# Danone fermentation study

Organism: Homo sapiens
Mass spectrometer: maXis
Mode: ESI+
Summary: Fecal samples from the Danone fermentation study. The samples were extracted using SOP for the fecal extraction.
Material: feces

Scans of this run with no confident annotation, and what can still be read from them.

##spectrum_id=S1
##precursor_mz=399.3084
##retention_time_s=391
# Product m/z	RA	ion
309.2788	15	C20H37O2+ (loss of CH7NaO3)
310.2830	3
397.2908	2
397.3472	1
399.3078	100	C21H44NaO5+ (precursor)
$$$$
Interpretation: Likely formula C21H44O5 ([M+Na]+, ion C21H44NaO5+). Likely class: Organooxygen compounds. This ion alone may not settle the call. (p = 0.89)

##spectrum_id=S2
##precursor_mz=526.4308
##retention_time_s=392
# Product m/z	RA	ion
85.1011	8	C6H13+
89.0589	30
113.1321	6	C8H17+
133.0854	36
177.1121	14
271.2704	6
327.1991	12	C14H31O8+
509.4049	81	C27H57O8+ (loss of NH3)
510.4086	31
526.4323	100	C27H60NO8+ (precursor)
$$$$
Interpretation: Likely formula C27H56O8 ([M+NH4]+, ion C27H60NO8+). (p = 0.90).
Ranked candidates for C27H56O8 [M+NH4]+: CCCCCCCCCCCCCOCCOCCOCCOCCOCCOCCOCCO: 0.23; CC(C)CCCCCCCCCCOCCOCCOCCOCCOCCOCCOCCO: 0.16; other: 0.61

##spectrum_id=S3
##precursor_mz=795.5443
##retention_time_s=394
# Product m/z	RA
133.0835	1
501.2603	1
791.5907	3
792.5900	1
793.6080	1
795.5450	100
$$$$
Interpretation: Ion formula probably C39H80NaO14+. This ion alone may not settle the call.
